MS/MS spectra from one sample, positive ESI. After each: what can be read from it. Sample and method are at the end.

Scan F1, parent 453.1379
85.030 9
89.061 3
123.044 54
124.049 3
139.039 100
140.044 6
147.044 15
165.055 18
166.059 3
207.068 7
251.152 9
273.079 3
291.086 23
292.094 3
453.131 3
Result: [M+H]+ of C21H24O11; a weak lead is Catechin 7-O-glucopyranoside, OCC1OC(Oc2cc(O)c3c(c2)OC(c2ccc(O)c(O)c2)C(O)C3)C(O)C(O)C1O or something close to it. (p = 0.50). Observed at 91 s.
Possible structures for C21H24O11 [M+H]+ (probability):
Catechin 7-O-glucopyranoside, OCC1OC(Oc2cc(O)c3c(c2)OC(c2ccc(O)c(O)c2)C(O)C3)C(O)C(O)C1O: 0.50
Catechin-5-O-glucoside, OCC1OC(Oc2cc(O)cc3c2CC(O)C(c2ccc(O)c(O)c2)O3)C(O)C(O)C1O: 0.17
Catechin 4'-O-glucopyranoside, OCC1OC(Oc2ccc(C3Oc4cc(O)cc(O)c4CC3O)cc2O)C(O)C(O)C1O: 0.07
Catechin 3'-glucoside, OCC1OC(Oc2cc(C3Oc4cc(O)cc(O)c4CC3O)ccc2O)C(O)C(O)C1O: 0.05
none of these: 0.21
Annotated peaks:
m/z 123.044 C7H7O2+
m/z 139.039 C7H7O3+
m/z 147.044 C9H7O2+
m/z 165.055 C9H9O3+
m/z 291.086 C15H15O6+ (C6H10O5 lost)

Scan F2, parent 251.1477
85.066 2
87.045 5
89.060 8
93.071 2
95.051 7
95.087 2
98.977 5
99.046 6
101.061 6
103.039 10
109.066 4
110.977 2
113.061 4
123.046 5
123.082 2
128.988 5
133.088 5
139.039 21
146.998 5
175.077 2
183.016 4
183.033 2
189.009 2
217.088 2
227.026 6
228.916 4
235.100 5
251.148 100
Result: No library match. Formula: undetermined. Low-mass fragments fit 103.039 C4H7O3+, 89.060 C4H9O2+. Commonly read as 89.060 (polyethylene glycol unit), though other structures fit. Observed at 92 s.

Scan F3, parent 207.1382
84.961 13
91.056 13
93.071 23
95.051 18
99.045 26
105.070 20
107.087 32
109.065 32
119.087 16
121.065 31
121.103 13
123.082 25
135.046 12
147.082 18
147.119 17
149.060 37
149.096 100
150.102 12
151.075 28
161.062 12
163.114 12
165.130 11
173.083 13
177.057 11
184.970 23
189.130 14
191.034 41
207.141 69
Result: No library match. Formula: undetermined. Mass differences fit C4H8 to 151.075, C2H4O2 to 147.119. Low-mass fragments fit 121.065 C8H9O+, 109.065 C7H9O+, 105.070 C8H9+, 99.045 C5H7O2+. Observed at 92 s.

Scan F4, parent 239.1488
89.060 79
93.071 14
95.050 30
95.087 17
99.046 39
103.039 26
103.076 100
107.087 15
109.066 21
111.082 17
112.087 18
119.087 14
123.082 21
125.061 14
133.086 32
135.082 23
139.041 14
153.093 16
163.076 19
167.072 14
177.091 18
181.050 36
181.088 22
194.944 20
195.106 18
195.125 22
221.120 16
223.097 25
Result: Ion formula probably C10H23O6+. A better scan would help confirm this. Some main peaks are unassigned, so the spectrum may be mixed. Observed at 92 s.

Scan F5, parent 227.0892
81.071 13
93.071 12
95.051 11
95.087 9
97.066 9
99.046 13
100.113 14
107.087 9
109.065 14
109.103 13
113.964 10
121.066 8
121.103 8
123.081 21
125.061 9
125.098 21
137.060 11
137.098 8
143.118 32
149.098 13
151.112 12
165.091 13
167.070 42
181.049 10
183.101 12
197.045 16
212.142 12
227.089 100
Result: The ion is C9H16NaO5+. This ion alone may not settle the call. Observed at 94 s.

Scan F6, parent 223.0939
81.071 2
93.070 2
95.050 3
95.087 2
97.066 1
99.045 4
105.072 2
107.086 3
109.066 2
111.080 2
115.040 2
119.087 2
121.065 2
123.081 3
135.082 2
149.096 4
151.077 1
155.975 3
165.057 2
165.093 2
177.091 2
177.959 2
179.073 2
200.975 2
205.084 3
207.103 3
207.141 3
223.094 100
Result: Ion formula probably C10H16NaO4+. Observed at 94 s.

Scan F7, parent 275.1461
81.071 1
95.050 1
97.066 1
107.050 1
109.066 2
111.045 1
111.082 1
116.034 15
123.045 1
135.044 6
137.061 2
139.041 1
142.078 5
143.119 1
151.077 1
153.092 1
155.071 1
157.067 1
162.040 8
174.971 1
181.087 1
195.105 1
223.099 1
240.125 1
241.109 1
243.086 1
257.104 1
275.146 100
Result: The ion is C11H24NaO6+. This ion alone may not settle the call. Observed at 96 s.

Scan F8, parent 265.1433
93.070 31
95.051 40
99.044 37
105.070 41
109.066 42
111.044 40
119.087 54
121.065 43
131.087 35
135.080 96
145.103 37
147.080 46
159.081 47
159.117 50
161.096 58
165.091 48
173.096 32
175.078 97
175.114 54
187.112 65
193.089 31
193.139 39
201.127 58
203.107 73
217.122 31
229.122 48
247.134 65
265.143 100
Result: Likely formula C15H20O4 ([M+H]+, ion C15H21O4+). (p = 0.83). Observed at 97 s.
Annotated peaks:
m/z 93.070 C7H9+ (C8H12O4 lost)
m/z 99.044 C5H7O2+ (C10H14O2 lost)
m/z 105.070 C8H9+ (C7H12O4 lost)
m/z 111.044 C6H7O2+ (C9H14O2 lost)
m/z 121.065 C8H9O+ (C7H12O3 lost)
m/z 135.080 C9H11O+ (C6H10O3 lost)
m/z 147.080 C10H11O+ (C5H10O3 lost)
m/z 159.081 C11H11O+ (C4H10O3 lost)
m/z 159.117 C12H15+ (C3H6O4 lost)
m/z 161.096 C11H13O+ (C4H8O3 lost)
m/z 165.091 C10H13O2+ (C5H8O2 lost)
m/z 173.096 C12H13O+ (C3H8O3 lost)
m/z 187.112 C13H15O+ (C2H6O3 lost)
m/z 201.127 C14H17O+ (CH2O2 + H2O lost)
m/z 203.107 C13H15O2+ (C2H6O2 lost)
m/z 217.122 C14H17O2+ (CH4O2 lost)
m/z 229.122 C15H17O2+ (2 H2O lost)
m/z 247.134 C15H19O3+ (H2O lost)
m/z 265.143 C15H21O4+ precursor

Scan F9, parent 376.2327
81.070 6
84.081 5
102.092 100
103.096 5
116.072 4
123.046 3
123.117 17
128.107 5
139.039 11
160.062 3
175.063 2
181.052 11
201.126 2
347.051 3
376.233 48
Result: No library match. Ranked ion formulas (unconfirmed): C18H34NO7+ (score 0.70, explains 66%). Under C18H34NO7+: peaks explained: 139.039 C7H7O3+, 123.117 C9H15+, 81.070 C6H9+. Observed at 99 s.

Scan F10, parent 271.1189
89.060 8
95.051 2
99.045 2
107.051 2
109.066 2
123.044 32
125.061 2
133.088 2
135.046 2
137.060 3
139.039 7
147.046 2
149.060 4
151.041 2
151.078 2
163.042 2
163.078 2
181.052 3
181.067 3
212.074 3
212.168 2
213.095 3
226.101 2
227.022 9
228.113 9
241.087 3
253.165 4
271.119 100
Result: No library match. Formula: undetermined. Mass differences fit HNCO to 228.113. Low-mass fragments fit 123.044 C7H7O2+, 89.060 C4H9O2+. Commonly read as 89.060 (polyethylene glycol unit), though other structures fit. Observed at 99 s.

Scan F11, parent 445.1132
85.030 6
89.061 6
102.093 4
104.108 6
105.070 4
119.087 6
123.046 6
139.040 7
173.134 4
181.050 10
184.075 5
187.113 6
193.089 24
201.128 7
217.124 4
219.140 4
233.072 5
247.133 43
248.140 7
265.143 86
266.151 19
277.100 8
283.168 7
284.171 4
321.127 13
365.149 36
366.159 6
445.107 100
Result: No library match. Formula: undetermined. Mass differences fit HPO3 to 365.149. Low-mass fragments fit 105.070 C8H9+. Observed at 100 s.

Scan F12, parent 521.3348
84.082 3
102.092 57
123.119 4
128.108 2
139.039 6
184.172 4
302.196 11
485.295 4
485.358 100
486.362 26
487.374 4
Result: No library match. Formula: undetermined. Mass differences fit HCl to 485.358. Low-mass fragments fit 102.092 C5H12NO+. Observed at 100 s.

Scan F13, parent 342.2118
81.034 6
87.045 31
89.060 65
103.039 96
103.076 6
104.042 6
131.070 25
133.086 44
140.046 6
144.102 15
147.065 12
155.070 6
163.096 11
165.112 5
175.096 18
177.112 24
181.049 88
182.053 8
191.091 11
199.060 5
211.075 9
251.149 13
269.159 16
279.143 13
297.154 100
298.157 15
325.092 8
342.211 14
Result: Ion formula probably C14H32NO8+. (p = 0.67). Observed at 100 s.
Annotated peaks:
m/z 81.034 C5H5O+
m/z 87.045 C4H7O2+
m/z 89.060 C4H9O2+
m/z 103.039 C4H7O3+
m/z 103.076 C5H11O2+
m/z 131.070 C6H11O3+
m/z 147.065 C6H11O4+ (C8H21NO4 lost)
m/z 155.070 C8H11O3+ (C6H21NO5 lost)
m/z 163.096 C7H15O4+ (C7H17NO4 lost)
m/z 165.112 C7H17O4+ (C7H15NO4 lost)
m/z 175.096 C8H15O4+ (C6H17NO4 lost)
m/z 177.112 C8H17O4+ (C6H15NO4 lost)
m/z 181.049 C9H9O4+ (C5H23NO4 lost)
m/z 251.149 C11H23O6+ (C3H9NO2 lost)
m/z 269.159 C11H25O7+ (C3H7NO lost)
m/z 279.143 C12H23O7+ (C2H9NO lost)
m/z 297.154 C12H25O8+ (C2H7N lost)
m/z 342.211 C14H32NO8+ precursor

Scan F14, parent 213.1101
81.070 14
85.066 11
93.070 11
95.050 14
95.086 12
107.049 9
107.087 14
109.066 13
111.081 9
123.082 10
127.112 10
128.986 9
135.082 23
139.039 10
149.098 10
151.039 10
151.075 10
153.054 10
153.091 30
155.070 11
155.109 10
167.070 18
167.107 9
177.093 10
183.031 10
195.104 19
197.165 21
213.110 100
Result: Ion formula probably C9H18NaO4+. This spectrum alone may not be enough to confirm it. Observed at 101 s.

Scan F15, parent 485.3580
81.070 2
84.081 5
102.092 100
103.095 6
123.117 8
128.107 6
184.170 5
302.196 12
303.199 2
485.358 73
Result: [M+H]+ of C26H48N2O6, probably CC1(C)CC(OC(=O)CCC(=O)OC2CC(C)(C)N(CCO)C(C)(C)C2)CC(C)(C)N1CCO. (p = 0.72). Observed at 101 s.
Possible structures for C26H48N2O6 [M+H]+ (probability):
CC1(C)CC(OC(=O)CCC(=O)OC2CC(C)(C)N(CCO)C(C)(C)C2)CC(C)(C)N1CCO: 0.72
CCON1C(C)(C)CC(OC(=O)CCC(=O)OC2CC(C)(C)N(OCC)C(C)(C)C2)CC1(C)C: 0.04
none of these: 0.24
Annotated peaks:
m/z 84.081 C5H10N+ tetrahydropyridinium (piperidine type)
m/z 102.092 C5H12NO+
m/z 123.117 C9H15+
m/z 128.107 C7H14NO+
m/z 184.170 C11H22NO+ from *C1CC(C)(C)N(CCO)C(C)(C)C1
m/z 302.196 C15H28NO5+ from *OC(=O)CCC(=O)OC1CC(C)(C)N(CCO)C(C)(C)C1
m/z 485.358 C26H49N2O6+ precursor

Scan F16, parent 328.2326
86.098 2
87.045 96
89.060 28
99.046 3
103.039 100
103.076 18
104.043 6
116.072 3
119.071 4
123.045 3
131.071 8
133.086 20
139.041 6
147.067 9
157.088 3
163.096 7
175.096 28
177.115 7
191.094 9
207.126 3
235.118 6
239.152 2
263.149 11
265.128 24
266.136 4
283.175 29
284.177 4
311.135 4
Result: Likely formula C14H30O7 ([M+NH4]+, ion C14H34NO7+). A better scan would help confirm this. (p = 0.72). Observed at 102 s.
Possible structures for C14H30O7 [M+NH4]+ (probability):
CCOCCOCCOCCOCCOCCOCCO: 0.25
none of these: 0.75
Annotated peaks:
m/z 87.045 C4H7O2+
m/z 89.060 C4H9O2+
m/z 103.039 C4H7O3+
m/z 103.076 C5H11O2+
m/z 131.071 C6H11O3+ (C8H23NO4 lost)
m/z 163.096 C7H15O4+ (C7H19NO3 lost)
m/z 175.096 C8H15O4+ (C6H19NO3 lost)
m/z 283.175 C12H27O7+ (C2H7N lost)

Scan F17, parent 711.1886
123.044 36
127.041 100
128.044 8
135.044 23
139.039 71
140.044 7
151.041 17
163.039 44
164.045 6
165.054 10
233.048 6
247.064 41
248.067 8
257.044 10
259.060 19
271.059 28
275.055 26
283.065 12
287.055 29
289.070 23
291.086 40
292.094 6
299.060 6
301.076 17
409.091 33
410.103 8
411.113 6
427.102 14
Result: Likely formula C35H34O16 ([M+H]+, ion C35H35O16+). (p = 0.98). Observed at 102 s.
Possible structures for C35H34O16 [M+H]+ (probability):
Oc1cc(O)c2c(c1)OC(c1ccc(O)c(O)c1)C(OC1OCC(O)C(O)C1O)C2c1c(O)cc(O)c2c1OC(c1ccc(O)c(O)c1)C(O)C2 (in silico): 0.16
Oc1cc(O)c2c(c1)OC(c1ccc(O)c(O)c1)C(O)C2c1c(OC2OCC(O)C(O)C2O)cc(O)c2c1OC(c1ccc(O)c(O)c1)C(O)C2: 0.06
none of these: 0.78
Annotated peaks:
m/z 123.044 C7H7O2+
m/z 135.044 C8H7O2+
m/z 139.039 C7H7O3+
m/z 163.039 C9H7O3+
m/z 165.054 C9H9O3+
m/z 259.060 C14H11O5+
m/z 275.055 C14H11O6+
m/z 287.055 C15H11O6+
m/z 289.070 C15H13O6+
m/z 291.086 C15H15O6+
m/z 299.060 C9H15O11+
m/z 409.091 C22H17O8+
m/z 411.113 C15H23O13+
m/z 427.102 C22H19O9+

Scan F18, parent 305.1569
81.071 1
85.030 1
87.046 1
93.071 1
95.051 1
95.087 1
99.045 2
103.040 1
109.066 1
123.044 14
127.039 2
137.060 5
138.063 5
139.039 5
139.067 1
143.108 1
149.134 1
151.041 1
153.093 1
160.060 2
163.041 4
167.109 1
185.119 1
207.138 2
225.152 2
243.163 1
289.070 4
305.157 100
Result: [M+Na]+ of C12H26O7; best candidate, uncertain: Hexaethylene glycol, OCCOCCOCCOCCOCCOCCO. This ion alone may not settle the call. (p = 0.68). Observed at 103 s.
Annotated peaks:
m/z 81.071 C6H9+
m/z 123.044 C7H7O2+ (C5H19NaO5 lost)
m/z 127.039 C6H7O3+ (C6H19NaO4 lost)
m/z 137.060 C8H9O2+ (C4H17NaO5 lost)
m/z 139.039 C7H7O3+ (C5H19NaO4 lost)
m/z 305.157 C12H26NaO7+ precursor

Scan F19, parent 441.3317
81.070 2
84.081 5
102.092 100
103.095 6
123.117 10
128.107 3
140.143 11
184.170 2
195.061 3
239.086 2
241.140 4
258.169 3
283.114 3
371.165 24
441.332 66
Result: Likely formula C24H44N2O5 ([M+H]+, ion C24H45N2O5+). (p = 0.88). Observed at 103 s.
Possible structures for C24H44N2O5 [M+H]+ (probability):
CC1(C)CC(OC(=O)CCC(=O)OC2CC(C)(C)N(CCO)C(C)(C)C2)CC(C)(C)N1 (in silico): 0.16
none of these: 0.84
Annotated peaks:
m/z 84.081 C5H10N+
m/z 102.092 C5H12NO+
m/z 123.117 C9H15+
m/z 140.143 C9H18N+
m/z 441.332 C24H45N2O5+ precursor

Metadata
Source given for the study: environmental samples
Acquired on: Q Exactive
Study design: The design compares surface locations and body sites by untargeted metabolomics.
Preparation in this study: Swab extracts analysed by LC-MS/MS on a Q Exactive.
Area: passenger
Material: car surface swab
Title: MS Human habitat Group 3
Tags: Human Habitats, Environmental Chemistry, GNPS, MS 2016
